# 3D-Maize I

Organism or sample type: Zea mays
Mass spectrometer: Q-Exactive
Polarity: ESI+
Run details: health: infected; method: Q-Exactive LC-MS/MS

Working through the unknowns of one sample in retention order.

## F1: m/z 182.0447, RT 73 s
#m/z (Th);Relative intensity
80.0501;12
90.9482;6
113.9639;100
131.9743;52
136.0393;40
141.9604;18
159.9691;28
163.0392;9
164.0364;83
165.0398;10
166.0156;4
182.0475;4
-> C8H8NO4+; most likely C8H7NO4 as [M+H]+. No structure assigned. Some main peaks are unassigned, so the spectrum may be mixed.

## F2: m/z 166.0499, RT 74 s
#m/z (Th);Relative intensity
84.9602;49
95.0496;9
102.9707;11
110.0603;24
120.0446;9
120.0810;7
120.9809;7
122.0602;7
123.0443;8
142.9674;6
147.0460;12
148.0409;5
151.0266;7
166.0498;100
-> Best ion formula, uncertain: C8H8NO3+. Possibly formed in the source.

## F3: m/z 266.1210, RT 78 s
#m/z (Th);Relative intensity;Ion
147.0440;48;C9H7O2+
148.0473;6;
204.1019;100;C12H14NO2+ (loss of C2H6S)
205.1052;17;
-> C14H20NO2S+; most likely C14H20NO2S as [M]+. No structure assigned.
Chance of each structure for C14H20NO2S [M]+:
- C[S+](C)CCCNC(=O)C=Cc1ccc(O)cc1 (in silico): 0.24
- none of these: 0.76

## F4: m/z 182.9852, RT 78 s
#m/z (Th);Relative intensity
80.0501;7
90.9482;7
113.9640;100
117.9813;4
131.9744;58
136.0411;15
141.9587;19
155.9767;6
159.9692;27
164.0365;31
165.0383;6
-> Reads as inorganic or metal-containing ion.

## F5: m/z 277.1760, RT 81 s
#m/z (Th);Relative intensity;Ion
86.0614;4;
87.0446;59;C4H7O2+
149.0257;6;
172.0968;100;C8H14NO3+
173.1004;13;
-> Best ion formula, uncertain: C12H25N2O5+.

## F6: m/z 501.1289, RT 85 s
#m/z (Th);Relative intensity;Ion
76.0229;15;
104.0180;20;
130.0510;6;C5H8NO3+
138.0553;18;C7H8NO2+
143.0273;31;C5H7N2OS+
162.0232;8;C5H8NO3S+
166.0528;12;
171.0236;10;
177.0347;5;
189.0328;100;C6H9N2O3S+
190.0380;6;
207.0461;6;
224.0575;5;
261.0579;16;
-> Best ion formula, uncertain: C19H25N4O10S+.

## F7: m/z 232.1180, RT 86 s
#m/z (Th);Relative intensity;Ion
86.0615;5;
87.0446;100;C4H7O2+
88.0490;5;
98.9770;4;
130.0881;4;
158.0814;6;C7H12NO3+ (loss of C3H6O2)
158.9969;6;
171.0677;5;
172.0968;55;C8H14NO3+ (loss of C2H4O2)
173.1030;6;
177.0094;5;
177.0557;6;
208.0604;13;
-> Best ion formula, uncertain: C10H18NO5+. Another ion of the same compound would help confirm this.

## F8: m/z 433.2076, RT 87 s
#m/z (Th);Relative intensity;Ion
83.0505;6;
111.0445;15;C6H7O2+
155.0703;100;C8H11O3+
156.0760;8;
173.0811;17;C8H13O4+
217.1073;14;C10H17O5+
271.0651;9;
389.1840;5;
433.2068;34;precursor
-> Tentatively Lactone G (AA-DEG), O=C1CCCCC(=O)OCCOCCO1 (C10H16O5, [2M+H]+). Another ion of the same compound would help confirm this.

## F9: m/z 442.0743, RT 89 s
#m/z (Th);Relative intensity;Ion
185.0441;7;C8H9O5+
185.0724;5;C11H14K+
208.0604;100;C10H10NO4+
270.0324;8;
282.0639;10;
294.0331;8;
296.0668;20;C12H17KO6+•
336.0453;6;
377.6818;5;
396.0652;7;
397.1157;10;
-> C16H21KNO11+; most likely C16H21NO11 as [M+K]+. No structure assigned. Another ion of the same compound would help confirm this.

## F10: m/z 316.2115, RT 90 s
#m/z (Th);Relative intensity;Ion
81.0712;3;
84.0824;4;
85.0662;4;
102.0929;32;
115.0406;5;
123.1170;10;C9H15+
139.0406;4;
159.0651;16;C7H11O4+
176.0944;16;
179.0724;4;
216.1231;72;C10H18NO4+
217.1260;10;
316.2117;100;precursor
-> [M+H]+ of C16H29NO5; a weak lead is COC(=O)CCC(=O)OCCN1C(C)(C)CC(O)CC1(C)C or something close to it. A better scan would help confirm this.
Chance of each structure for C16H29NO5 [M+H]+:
- COC(=O)CCC(=O)OCCN1C(C)(C)CC(O)CC1(C)C: 0.26
- C=C(CC(=O)OC)OOCCN1C(C)(C)CC(O)CC1(C)C: 0.05
- COC(=O)CCC(=O)OCCN1C(C)(C)CCC(O)C1(C)C: 0.04
- COC(=O)CCC(=O)OC1CC(C)(C)N(CCO)C(C)(C)C1 (in silico): 0.03
- none of these: 0.62

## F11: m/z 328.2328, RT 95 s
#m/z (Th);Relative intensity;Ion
89.0602;92;C4H9O2+
90.0645;5;
120.0457;8;
133.0877;66;
134.0905;7;
148.0396;67;
149.0440;5;
163.0415;5;
166.0401;4;
166.0522;22;
177.1126;29;C8H17O4+
240.1618;4;
283.1752;100;C12H27O7+ (loss of C2H7N)
284.1837;18;
-> C14H34NO7+; most likely C14H30O7 as [M+NH4]+. No structure assigned. Likely class: Organooxygen compounds. A better scan would help confirm this.
Chance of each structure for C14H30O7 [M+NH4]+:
- CCOCCOCCOCCOCCOCCOCCO: 0.13
- CCC(O)COCCOCCOCCOCCOCCO: 0.04
- none of these: 0.83

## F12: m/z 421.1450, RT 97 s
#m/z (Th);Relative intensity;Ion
137.0472;6;
153.0544;7;C8H9O3+
181.0369;14;C8H7NO4+•
196.0604;64;C9H10NO4+
197.0639;7;
224.0553;100;C10H10NO5+
225.0590;15;
242.0657;16;C10H12NO6+
-> [M+NH4]+ of C16H21NO11; probably COc1ccc2c(c1OC)OC(OC1OC(CO)C(O)C(O)C1O)C(=O)N2O or a near isomer. Likely class: Organooxygen compounds.
Chance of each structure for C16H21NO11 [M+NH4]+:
- COc1ccc2c(c1OC)OC(OC1OC(CO)C(O)C(O)C1O)C(=O)N2O: 0.72
- none of these: 0.28

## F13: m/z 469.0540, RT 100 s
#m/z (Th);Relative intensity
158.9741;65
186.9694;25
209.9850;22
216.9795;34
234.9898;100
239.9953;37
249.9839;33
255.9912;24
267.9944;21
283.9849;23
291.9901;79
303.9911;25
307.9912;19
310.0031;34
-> Reads as metal adduct ion.

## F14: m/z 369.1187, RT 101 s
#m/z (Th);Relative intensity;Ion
117.0337;5;C8H5O+
138.0551;4;
145.0284;35;C9H5O2+
163.0390;19;C9H7O3+
166.0500;6;
177.0546;100;C10H9O3+
178.0584;12;
207.0683;5;
-> [M+H]+ of C17H20O9; probably 3-O-Feruloylquinic acid, COc1cc(C=CC(=O)OC2CC(O)(C(=O)O)CC(O)C2O)ccc1O or a near isomer. A better scan would help confirm this.
Chance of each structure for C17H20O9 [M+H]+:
- 4-Feruloylquinic acid, COc1cc(C=CC(=O)OC2C(O)CC(O)(C(=O)O)CC2O)ccc1O: 0.09
- 3-O-Feruloylquinic acid, COc1cc(C=CC(=O)OC2CC(O)(C(=O)O)CC(O)C2O)ccc1O: 0.07
- COc1ccc(C=CC(=O)OC2C(O)CC(O)(C(=O)O)CC2O)cc1O: 0.03
- none of these: 0.81

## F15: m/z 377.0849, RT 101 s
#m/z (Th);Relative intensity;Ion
85.0298;3;
147.0439;7;C9H7O2+
163.0412;5;
166.0499;9;
169.0284;4;
178.0498;4;
179.0537;4;
185.0238;4;
194.0448;4;
197.0452;3;C9H9O5+
215.0525;12;C7H12NaO6+
231.0115;8;C6H8NaO8+
359.0742;4;C16H16NaO8+ (loss of H2O)
377.0842;100;precursor
-> [M+Na]+ of C16H18O9; probably Chlorogenic Acid, O=C(C=Cc1ccc(O)c(O)c1)OC1CC(O)(C(=O)O)CC(O)C1O or a near isomer.
Chance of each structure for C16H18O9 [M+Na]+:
- Chlorogenic Acid, O=C(C=Cc1ccc(O)c(O)c1)OC1CC(O)(C(=O)O)CC(O)C1O: 0.28
- Cryptochlorogenic acid, O=C(C=Cc1ccc(O)c(O)c1)OC1C(O)CC(O)(C(=O)O)CC1O: 0.12
- O=C(C=Cc1ccc(O)cc1)OC1C(O)C(O)CC(O)(C(=O)O)C1O: 0.06
- 1-Caffeoylquinic acid, O=C(C=Cc1ccc(O)c(O)c1)OC1(C(=O)O)CC(O)C(O)C(O)C1: 0.04
- none of these: 0.50
